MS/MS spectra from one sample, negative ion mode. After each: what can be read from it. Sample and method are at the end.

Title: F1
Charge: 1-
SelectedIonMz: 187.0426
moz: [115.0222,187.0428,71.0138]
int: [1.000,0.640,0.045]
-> C8H11O3S-; most likely C8H12O3S as [M-H]-. No structure assigned. A better scan would help confirm this. Elutes at 242 s. CE 53.

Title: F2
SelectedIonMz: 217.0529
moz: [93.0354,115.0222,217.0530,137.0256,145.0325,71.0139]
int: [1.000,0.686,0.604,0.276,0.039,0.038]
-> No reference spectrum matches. Candidate ion formulas, none certain: C9H13O4S- (score 0.31, explains 59%). Elutes at 242 s. CE 53.

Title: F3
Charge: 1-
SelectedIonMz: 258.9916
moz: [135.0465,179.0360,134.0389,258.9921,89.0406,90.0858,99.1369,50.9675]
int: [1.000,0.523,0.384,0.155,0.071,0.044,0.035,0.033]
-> Ion formula probably C9H7O7S-. The call may need more than this one scan. Elutes at 242 s. CE 53.
Chance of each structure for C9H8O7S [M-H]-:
  0.08 caffeic acid 3-sulfate, O=C(O)C=Cc1ccc(O)c(OS(=O)(=O)O)c1
  0.07 Caffeic acid 4-O-sulfate, O=C(O)C=Cc1ccc(OS(=O)(=O)O)c(O)c1
  0.85 none of these

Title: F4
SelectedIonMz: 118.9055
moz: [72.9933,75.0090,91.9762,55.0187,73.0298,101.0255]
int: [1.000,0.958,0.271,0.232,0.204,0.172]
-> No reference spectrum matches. Formula: undetermined. The spectrum may be mixed. Elutes at 242 s. CE 53.

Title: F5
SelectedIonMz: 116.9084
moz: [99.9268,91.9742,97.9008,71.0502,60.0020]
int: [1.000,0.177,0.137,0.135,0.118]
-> Likely inorganic or metal-containing ion. The spectrum may be mixed. Elutes at 245 s. CE 53.

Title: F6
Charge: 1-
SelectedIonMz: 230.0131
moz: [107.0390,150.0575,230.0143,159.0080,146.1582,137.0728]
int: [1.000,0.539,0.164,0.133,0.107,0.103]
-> Ion formula probably C8H8NO5S-. This ion alone may not settle the call. Elutes at 245 s. CE 53.

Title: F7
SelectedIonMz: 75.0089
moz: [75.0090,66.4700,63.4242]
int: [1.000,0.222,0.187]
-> The ion is C2H3O3-. May be an in-source fragment. Elutes at 246 s. CE 53.

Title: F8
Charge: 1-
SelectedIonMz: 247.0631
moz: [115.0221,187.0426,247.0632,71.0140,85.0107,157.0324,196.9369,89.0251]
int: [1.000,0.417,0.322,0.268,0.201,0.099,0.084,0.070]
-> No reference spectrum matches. Formula: undetermined. Neutral losses: C2H4O2 to 187.0426, C5H8O4 to 115.0221, C6H10O5 to 85.0107. Elutes at 248 s. CE 53.

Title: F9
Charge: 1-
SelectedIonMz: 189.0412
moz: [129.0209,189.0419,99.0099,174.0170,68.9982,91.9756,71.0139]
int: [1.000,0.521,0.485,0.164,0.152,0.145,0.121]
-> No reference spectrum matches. Formula: undetermined. Neutral losses: C2H4O2 to 129.0209. Elutes at 248 s. CE 53.

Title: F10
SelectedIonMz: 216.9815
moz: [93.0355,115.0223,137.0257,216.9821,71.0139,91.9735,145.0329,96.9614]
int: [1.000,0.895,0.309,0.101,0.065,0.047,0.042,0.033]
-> Assigned ions: 137.0257 C7H5O3-, 93.0355 C6H5O-, 71.0139 C3H3O2-. Ion formula probably C7H5O6S-. Likely class: Organic sulfuric acids and derivatives. The spectrum may be mixed. Elutes at 248 s. CE 53.

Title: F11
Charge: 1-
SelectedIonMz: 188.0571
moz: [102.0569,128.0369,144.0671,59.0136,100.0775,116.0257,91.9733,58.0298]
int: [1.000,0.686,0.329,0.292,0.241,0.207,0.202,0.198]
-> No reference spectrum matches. Formula: undetermined. Neutral losses: CO2 to 144.0671, C2H4O2 to 128.0369, C3H2O3 to 102.0569. Elutes at 248 s. CE 53.

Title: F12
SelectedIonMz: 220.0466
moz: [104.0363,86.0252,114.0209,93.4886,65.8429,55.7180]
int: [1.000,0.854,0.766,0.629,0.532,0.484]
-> Fragment formulas: 114.0209 C4H4NO3-, 104.0363 C3H6NO3-, 86.0252 C3H4NO2-. Ion formula probably C7H10NO7-. Elutes at 249 s. CE 53.
Chance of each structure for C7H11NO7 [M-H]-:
  0.05 O=CCC(O)NC(O)(CC(=O)O)C(=O)O
  0.04 N-formyl-3,4,5,6-tetrahydroxyoxane-2-carboxamide, O=CNC(=O)C1OC(O)C(O)C(O)C1O
  0.03 COC(=O)CN(CC(=O)O)C(O)C(=O)O
  0.88 none of these

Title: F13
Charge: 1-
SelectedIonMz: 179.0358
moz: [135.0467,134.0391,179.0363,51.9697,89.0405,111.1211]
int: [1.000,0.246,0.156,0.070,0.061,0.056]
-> C9H7O4-; most likely C9H8O4 as [M-H]-. No structure assigned. Elutes at 251 s. CE 53.

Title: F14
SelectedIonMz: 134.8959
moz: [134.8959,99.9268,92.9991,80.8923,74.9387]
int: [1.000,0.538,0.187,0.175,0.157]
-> Likely inorganic or metal-containing ion. The spectrum may be mixed. Elutes at 252 s. CE 53.

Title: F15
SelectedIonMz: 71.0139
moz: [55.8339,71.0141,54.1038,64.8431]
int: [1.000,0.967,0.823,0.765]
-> Ion formula probably C3H3O2-. May be an in-source fragment. Some main peaks are unassigned, so the spectrum may be mixed. Elutes at 255 s. CE 53.

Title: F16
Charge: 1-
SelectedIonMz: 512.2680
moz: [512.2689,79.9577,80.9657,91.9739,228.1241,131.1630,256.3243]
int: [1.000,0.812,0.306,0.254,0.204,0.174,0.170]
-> Assigned ions: 228.1241 C11H18NO4-, 80.9657 HO3S-. Ion formula probably C26H42NO7S-. Elutes at 258 s. CE 53.

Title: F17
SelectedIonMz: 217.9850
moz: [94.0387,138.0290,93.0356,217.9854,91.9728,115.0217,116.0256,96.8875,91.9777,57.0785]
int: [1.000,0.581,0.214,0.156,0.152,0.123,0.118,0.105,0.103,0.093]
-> Ion formula probably C7H5O6S-. What was isolated is the M+1 isotope of that ion. Elutes at 259 s. CE 53.

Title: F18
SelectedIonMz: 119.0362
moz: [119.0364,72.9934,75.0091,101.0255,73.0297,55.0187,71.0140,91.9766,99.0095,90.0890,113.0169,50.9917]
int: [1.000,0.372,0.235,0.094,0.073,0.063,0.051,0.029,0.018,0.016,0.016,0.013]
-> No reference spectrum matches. Formula: undetermined. Neutral losses: H2O to 101.0255. Elutes at 261 s. CE 53.

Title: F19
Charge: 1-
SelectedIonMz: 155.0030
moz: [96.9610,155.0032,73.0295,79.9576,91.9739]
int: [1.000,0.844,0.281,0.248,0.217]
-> Likely inorganic or metal-containing ion. Elutes at 262 s. CE 53.

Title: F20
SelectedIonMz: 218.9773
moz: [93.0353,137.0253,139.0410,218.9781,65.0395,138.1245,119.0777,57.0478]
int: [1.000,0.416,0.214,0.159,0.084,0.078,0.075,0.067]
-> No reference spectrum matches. Formula: undetermined. Elutes at 262 s. CE 53.

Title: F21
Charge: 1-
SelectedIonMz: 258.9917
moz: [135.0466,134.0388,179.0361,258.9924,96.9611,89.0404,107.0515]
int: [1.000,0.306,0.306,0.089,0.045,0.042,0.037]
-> Ion formula probably C9H7O7S-. The call may need more than this one scan. Elutes at 264 s. CE 53.
Chance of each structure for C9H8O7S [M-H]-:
  0.07 caffeic acid 3-sulfate, O=C(O)C=Cc1ccc(O)c(OS(=O)(=O)O)c1
  0.06 Caffeic acid 4-O-sulfate, O=C(O)C=Cc1ccc(OS(=O)(=O)O)c(O)c1
  0.87 none of these

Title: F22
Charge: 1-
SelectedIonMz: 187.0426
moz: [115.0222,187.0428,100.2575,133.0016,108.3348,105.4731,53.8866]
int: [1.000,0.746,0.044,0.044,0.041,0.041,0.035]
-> Ion formula probably C8H11O3S-. A better scan would help confirm this. Elutes at 265 s. CE 53.

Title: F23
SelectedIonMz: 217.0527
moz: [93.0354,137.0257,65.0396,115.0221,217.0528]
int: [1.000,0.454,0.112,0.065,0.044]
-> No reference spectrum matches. Formula: undetermined. The spectrum may be mixed. Elutes at 265 s. CE 53.

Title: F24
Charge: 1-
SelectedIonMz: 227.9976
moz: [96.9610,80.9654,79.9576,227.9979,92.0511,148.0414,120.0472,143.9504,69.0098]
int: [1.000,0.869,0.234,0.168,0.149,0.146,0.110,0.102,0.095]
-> C8H6NO5S-; most likely C8H7NO5S as [M-H]-. No structure assigned. A better scan would help confirm this. Elutes at 265 s. CE 53.
Chance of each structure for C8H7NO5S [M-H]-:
  0.44 3-hydroxyindolin-2-one sulfate, O=S(=O)(O)OC1C(O)=Nc2ccccc21
  0.03 1H-indol-3-yloxy hydrogen sulfate, O=S(=O)(O)OOc1c[nH]c2ccccc12
  0.53 none of these

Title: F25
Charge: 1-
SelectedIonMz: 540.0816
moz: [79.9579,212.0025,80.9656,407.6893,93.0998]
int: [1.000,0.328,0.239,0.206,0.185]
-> Likely inorganic or metal-containing ion. Elutes at 268 s. CE 53.

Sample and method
Species: Rattus norvegicus
Instrument: Thermo Q Exactive Orbitrap
Preparation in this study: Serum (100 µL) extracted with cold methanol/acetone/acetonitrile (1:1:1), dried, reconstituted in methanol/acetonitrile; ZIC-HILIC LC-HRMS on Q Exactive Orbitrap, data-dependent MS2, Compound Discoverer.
Time: 3 weeks treatment
Treatment: vehicle (saline)
Material: serum
Health: chronic social isolation (depression model)
Run details: group: Chronic social isolation
Title: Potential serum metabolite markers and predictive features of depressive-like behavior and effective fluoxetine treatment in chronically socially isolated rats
